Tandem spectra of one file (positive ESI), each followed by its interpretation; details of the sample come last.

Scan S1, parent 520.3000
70.066 <141> C4H8N+
72.081 <107> C4H10N+
74.061 <123> C3H8NO+
84.081 <70> C5H10N+
86.097 <1000> C5H12N+
101.071 <86> C4H9N2O+
129.102 <286>
142.122 <77> C8H16NO+
172.072 <139> C6H10N3O3+
173.129 <982> C8H17N2O2+
187.145 <96> C9H19N2O2+
201.123 <723> C9H17N2O3+
215.139 <355> C10H19N2O3+
217.084 <83>
Result: C22H42N5O9+; most likely C22H41N5O9 as [M+H]+. No structure assigned. Retention 1.2 min.

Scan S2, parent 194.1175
58.066 <191> C3H8N+
107.049 <25>
135.044 <682> C8H7O2+ (C3H9N lost)
136.048 <14>
148.158 <7>
149.059 <11>
170.914 <30>
188.925 <62>
194.118 <1000> precursor
Result: Tentatively (4-carboxyphenyl)methyl-trimethylazanium, C[N+](C)(C)Cc1ccc(C(=O)O)cc1 (C11H16NO2, [M]+). Retention 1.4 min.
Possible structures for C11H16NO2 [M]+ (probability): (4-carboxyphenyl)methyl-trimethylazanium, C[N+](C)(C)Cc1ccc(C(=O)O)cc1: 0.57; (3-carboxyphenyl)methyl-trimethylazanium, C[N+](C)(C)Cc1cccc(C(=O)O)c1: 0.06; not listed: 0.37

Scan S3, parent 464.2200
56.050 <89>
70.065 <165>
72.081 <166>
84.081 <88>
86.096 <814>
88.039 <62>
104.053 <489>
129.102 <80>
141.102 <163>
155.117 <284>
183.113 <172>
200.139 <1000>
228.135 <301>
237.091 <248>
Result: By mass alone: 141.102 C7H13N2O+, 88.039 C3H6NO2+, 86.096 C5H12N+, 84.081 C5H10N+, 72.081 C4H10N+, 70.065 C4H8N+, 56.050 C3H6N+. Commonly read as 86.096 (leucine or isoleucine immonium), 70.065 (proline immonium), though other structures fit. No confident formula. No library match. Retention 1.1 min.

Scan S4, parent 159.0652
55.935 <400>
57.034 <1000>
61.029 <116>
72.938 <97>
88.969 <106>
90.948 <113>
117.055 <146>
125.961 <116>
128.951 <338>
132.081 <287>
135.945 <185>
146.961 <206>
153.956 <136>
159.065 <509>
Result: Tentative composition C7H11O4+. May be an in-source fragment. Retention 1.2 min.

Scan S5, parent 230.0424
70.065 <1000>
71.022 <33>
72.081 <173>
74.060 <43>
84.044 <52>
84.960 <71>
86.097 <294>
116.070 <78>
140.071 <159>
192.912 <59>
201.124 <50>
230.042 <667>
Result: Tentative composition C10H9NNaO4+. Another ion of the same compound would help confirm this. Retention 1.3 min.

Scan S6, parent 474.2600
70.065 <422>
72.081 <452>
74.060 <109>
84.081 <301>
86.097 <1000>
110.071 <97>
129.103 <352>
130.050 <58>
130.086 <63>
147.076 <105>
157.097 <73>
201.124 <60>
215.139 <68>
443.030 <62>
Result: By mass alone: 157.097 C7H13N2O2+, 147.076 C5H11N2O3+, 130.086 C6H12NO2+, 130.050 C5H8NO3+, 110.071 C5H8N3+, 86.097 C5H12N+, 84.081 C5H10N+, 74.060 C3H8NO+, 72.081 C4H10N+, 70.065 C4H8N+. Commonly read as 86.097 (leucine or isoleucine immonium), 84.081 (lysine or pipecolate immonium), 70.065 (proline immonium), though other structures fit. Formula candidates: C25H36N3O6+ 0.27. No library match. Retention 1.1 min.

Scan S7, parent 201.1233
60.045 <231> C2H6NO+
69.070 <61> C5H9+
72.081 <230> C4H10N+
84.045 <88> C4H6NO+
86.097 <1000> C5H12N+
87.055 <154> C3H7N2O+
87.100 <24>
90.055 <25>
102.055 <131> C4H8NO2+ (C5H9NO lost)
128.107 <159> C7H14NO+ (C2H3NO2 lost)
138.091 <32>
141.103 <34>
156.102 <63> C8H14NO2+ (CH3NO lost)
173.129 <469> C8H17N2O2+ (CO lost)
Result: C9H17N2O3+; most likely C9H16N2O3 as [M+H]+. No structure assigned. Retention 1.1 min.
Possible structures for C9H16N2O3 [M+H]+ (probability): Cyclo-(Ile-Ser), CCC(C)C1NC(=O)C(CO)NC1=O: 0.29; CC(C)CC1N=C(O)C(CO)N=C1O: 0.19; not listed: 0.52

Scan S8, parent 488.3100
70.066 <242> C4H8N+
72.081 <432> C4H10N+
84.081 <273> C5H10N+
86.097 <1000> C5H12N+
129.102 <386>
130.087 <95> C6H12NO2+
147.077 <224> C5H11N2O3+
147.113 <265> C6H15N2O2+
201.123 <72> C9H17N2O3+
229.119 <86> C10H17N2O4+
243.134 <193> C11H19N2O4+
246.181 <81> C11H24N3O3+
260.160 <91> C11H22N3O4+
488.314 <97> precursor
Result: C22H42N5O7+; most likely C22H41N5O7 as [M+H]+. No structure assigned. Likely class: Polypeptides. Retention 1.2 min.
Possible structures for C22H41N5O7 [M+H]+ (probability): CC(C)CC(NC(=O)C(N)CCC(=O)O)C(=O)NC(C(=O)NC(CCCCN)C(=O)O)C(C)C (in silico): 0.05; CCC(C)C(NC(=O)C(N)CCC(=O)O)C(=O)NC(C(=O)NC(CCCCN)C(=O)O)C(C)C (in silico): 0.03; CC(C)CC(N)C(=O)NC(CCC(=O)O)C(=O)NC(C(=O)NC(CCCCN)C(=O)O)C(C)C (in silico): 0.03; not listed: 0.89

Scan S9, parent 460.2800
70.065 <272> C4H8N+
72.081 <465> C4H10N+
84.044 <170> C4H6NO+
84.081 <245> C5H10N+
86.097 <1000> C5H12N+
101.071 <65>
102.055 <89> C4H8NO2+
129.102 <283>
130.086 <76> C6H12NO2+
147.113 <265>
173.093 <77>
173.128 <65>
201.087 <87>
215.140 <76>
Result: Tentative composition C21H44NNaO6P+. The call may need more than this one scan. Retention 1.2 min.

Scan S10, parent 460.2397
70.065 <414> C4H8N+
72.081 <566> C4H10N+
84.045 <172> C4H6NO+
84.081 <162> C5H10N+
86.097 <1000> C5H12N+
129.102 <244>
147.077 <239> C5H11N2O3+
147.113 <170> C6H15N2O2+
173.129 <260> C8H17N2O2+
187.144 <229> C9H19N2O2+
201.124 <259> C9H17N2O3+
215.140 <166> C10H19N2O3+
244.091 <112>
246.146 <141> C10H20N3O4+
Result: C19H34N5O8+; most likely C19H33N5O8 as [M+H]+. No structure assigned. Retention 1.0 min.

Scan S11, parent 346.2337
70.066 <117> C4H8N+
71.069 <24>
72.081 <81> C4H10N+
84.081 <68> C5H10N+
86.097 <1000> C5H12N+
87.100 <27>
102.055 <20>
110.071 <32>
129.102 <65>
130.087 <30>
199.180 <311> C11H23N2O+
215.139 <70> C10H19N2O3+
227.176 <84> C12H23N2O2+
229.118 <24>
Result: [M+H]+ of C16H31N3O5; a weak lead is Leu-Leu-Thr, CC(C)CC(N)C(=O)NC(CC(C)C)C(=O)NC(C(=O)O)C(C)O or something close to it. Likely class: Polypeptides. Retention 1.3 min.

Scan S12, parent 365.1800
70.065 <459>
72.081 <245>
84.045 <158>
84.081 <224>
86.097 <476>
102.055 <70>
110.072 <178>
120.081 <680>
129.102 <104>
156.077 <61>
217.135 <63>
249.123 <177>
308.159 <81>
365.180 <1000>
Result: By mass alone: 120.081 C8H10N+, 110.072 C5H8N3+, 102.055 C4H8NO2+, 86.097 C5H12N+, 84.081 C5H10N+, 84.045 C4H6NO+, 72.081 C4H10N+, 70.065 C4H8N+. Commonly read as 120.081 (phenylalanine immonium), 110.072 (histidine immonium), 86.097 (leucine or isoleucine immonium), though other structures fit. No confident formula. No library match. Retention 1.1 min.

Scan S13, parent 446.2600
70.065 <429> C4H8N+
72.081 <729> C4H10N+
84.045 <122> C4H6NO+
84.081 <242> C5H10N+
86.096 <1000> C5H12N+
102.055 <206> C4H8NO2+
129.102 <282>
141.066 <106> C6H9N2O2+
147.112 <121> C6H15N2O2+
159.076 <103> C6H11N2O3+
187.072 <271> C7H11N2O4+
200.140 <241> C9H18N3O2+
201.124 <95> C9H17N2O3+
214.119 <229> C9H16N3O3+
Result: C19H36N5O7+; most likely C19H35N5O7 as [M+H]+. No structure assigned. This scan alone may not settle the call. Retention 1.1 min.
Possible structures for C19H35N5O7 [M+H]+ (probability): CC(C)CC(NC(=O)C(CO)NC(=O)C(CCC(N)=O)NC(=O)C(N)C(C)C)C(=O)O (in silico): 0.08; CCC(C)C(NC(=O)C(CO)NC(=O)C(CCC(N)=O)NC(=O)C(N)C(C)C)C(=O)O (in silico): 0.04; not listed: 0.88

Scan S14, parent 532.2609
70.065 <133> C4H8N+
72.081 <936> C4H10N+
86.097 <1000> C5H12N+
130.050 <58> C5H8NO3+
136.076 <191> C8H10NO+
147.077 <246> C5H11N2O3+
173.056 <62> C6H9N2O4+
201.087 <139> C8H13N2O4+
201.124 <59> C9H17N2O3+
218.114 <156> C8H16N3O4+
244.129 <61> C10H18N3O4+
261.145 <153> C11H21N2O5+
272.124 <318> C11H18N3O5+
296.197 <72> C15H26N3O3+
Result: C22H38N5O10+; most likely C22H37N5O10 as [M+H]+. No structure assigned. This scan alone may not settle the call. Retention 1.3 min.

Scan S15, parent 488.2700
70.065 <361> C4H8N+
72.081 <595> C4H10N+
84.045 <107> C4H6NO+
84.081 <294> C5H10N+
86.096 <1000> C5H12N+
102.055 <84> C4H8NO2+
129.102 <412>
147.076 <454> C5H11N2O3+
147.113 <120> C6H15N2O2+
201.123 <115> C9H17N2O3+
215.139 <107> C10H19N2O3+
229.118 <226> C10H17N2O4+
243.135 <109>
260.161 <136> C11H22N3O4+
Result: Tentative composition C21H38N5O8+. Retention 1.2 min.

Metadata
Source: Mus musculus
Instrument: Q Exactive
Preparation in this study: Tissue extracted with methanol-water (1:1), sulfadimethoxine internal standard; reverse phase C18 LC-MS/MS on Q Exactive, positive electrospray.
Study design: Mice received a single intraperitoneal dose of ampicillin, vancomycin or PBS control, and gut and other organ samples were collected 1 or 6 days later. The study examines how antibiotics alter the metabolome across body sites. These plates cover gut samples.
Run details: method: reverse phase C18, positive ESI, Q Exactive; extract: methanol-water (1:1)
Study: ABX 3D Mouse Plates 1-16
Repository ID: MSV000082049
